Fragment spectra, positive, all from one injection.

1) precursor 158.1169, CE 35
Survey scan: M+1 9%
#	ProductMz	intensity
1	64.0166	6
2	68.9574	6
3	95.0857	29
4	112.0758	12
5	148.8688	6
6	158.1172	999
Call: Ion C8H16NO2+, likely [M+H]+ of C8H15NO2; structure open. (p = 0.76). Observed at 5.0 min.
Fragment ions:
  95.0857: C7H11+ (loss of CH5NO2)
  112.0758: C6H10NO+ (loss of C2H6O)
  158.1172: C8H16NO2+ precursor
Ranked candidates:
  38% tranexamic acid, NCC1CCC(C(=O)O)CC1 as [M+H]+
  3% 2-Amino-8-hydroxyoctanoic acid, NC(CCCCCCO)C(=O)O as [M+H-H2O]+
  59% something else

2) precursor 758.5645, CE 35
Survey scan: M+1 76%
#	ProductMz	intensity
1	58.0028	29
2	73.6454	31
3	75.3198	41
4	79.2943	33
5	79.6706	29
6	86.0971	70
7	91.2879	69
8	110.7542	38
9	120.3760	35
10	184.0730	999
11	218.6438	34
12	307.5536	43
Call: Ion C42H81NO8P+, likely [M+H]+ of C42H80NO8P; structure open. (p = 0.91). Observed at 5.3 min.
Fragment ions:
  86.0971: C5H12N+
  184.0730: C5H15NO4P+

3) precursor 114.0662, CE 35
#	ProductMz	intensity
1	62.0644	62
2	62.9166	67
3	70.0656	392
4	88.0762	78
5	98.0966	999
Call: The ion is C4H8N3O+. This scan alone may not settle the call. Much of the strong signal is not assigned to this ion. Observed at 5.0 min.

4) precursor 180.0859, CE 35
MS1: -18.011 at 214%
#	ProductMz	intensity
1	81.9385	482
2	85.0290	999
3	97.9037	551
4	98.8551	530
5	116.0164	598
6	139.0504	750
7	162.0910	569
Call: Ion formula probably C6H14NO5+. This scan alone may not settle the call. Much of the strong signal is not assigned to this ion. Observed at 5.2 min.

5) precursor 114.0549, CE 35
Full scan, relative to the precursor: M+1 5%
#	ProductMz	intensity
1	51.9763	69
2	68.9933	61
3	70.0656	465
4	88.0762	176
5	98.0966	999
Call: The ion is C5H8NO2+. This scan alone may not settle the call. Much of the strong signal is not assigned to this ion. Observed at 5.4 min.

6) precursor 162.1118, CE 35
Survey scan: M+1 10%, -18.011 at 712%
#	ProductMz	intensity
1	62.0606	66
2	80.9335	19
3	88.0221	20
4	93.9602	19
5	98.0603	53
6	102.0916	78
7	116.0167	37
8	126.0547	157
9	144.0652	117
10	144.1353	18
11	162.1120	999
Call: Ion formula probably C7H16NO3+. Observed at 5.2 min.

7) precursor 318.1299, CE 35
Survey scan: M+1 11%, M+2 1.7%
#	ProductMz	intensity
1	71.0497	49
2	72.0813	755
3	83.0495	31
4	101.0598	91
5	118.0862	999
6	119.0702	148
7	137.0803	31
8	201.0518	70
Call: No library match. Candidate ion formulas, none certain: C10H25NO8P+ (score 0.52, explains 97%); C12H20N3O7+ (score 0.09, explains 94%). If right, neutral C10H24NO8P, [M+H]+. Assuming C10H25NO8P+: peaks explained: 201.0518 C5H14O6P+, 119.0702 C5H11O3+, 118.0862 C5H12NO2+, 101.0598 C5H9O2+, 72.0813 C4H10N+, 71.0497 C4H7O+. Observed at 5.5 min.

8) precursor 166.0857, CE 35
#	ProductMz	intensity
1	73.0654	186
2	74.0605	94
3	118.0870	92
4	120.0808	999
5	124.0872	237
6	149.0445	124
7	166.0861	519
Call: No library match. Formula: undetermined. Precursor loses CH2O2 to 120.0808. Small ions: 120.0808 C8H10N+, 118.0870 C5H12NO2+, 74.0605 C3H8NO+, 73.0654 C4H9O+. The spectrum may be mixed. Observed at 5.6 min.

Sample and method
Species: Mus musculus
Instrument: Thermo Q Exactive Orbitrap
Preparation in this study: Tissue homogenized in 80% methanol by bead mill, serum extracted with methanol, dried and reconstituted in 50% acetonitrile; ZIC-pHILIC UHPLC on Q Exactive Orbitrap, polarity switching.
Time: embryonic day 18
Treatment: 13C-glucose infusion of dam for 3 hours
Material: maternal serum
Health: diabetic pregnancy (hyperglycemic)
Genotype: Akita diabetic dam
Dataset: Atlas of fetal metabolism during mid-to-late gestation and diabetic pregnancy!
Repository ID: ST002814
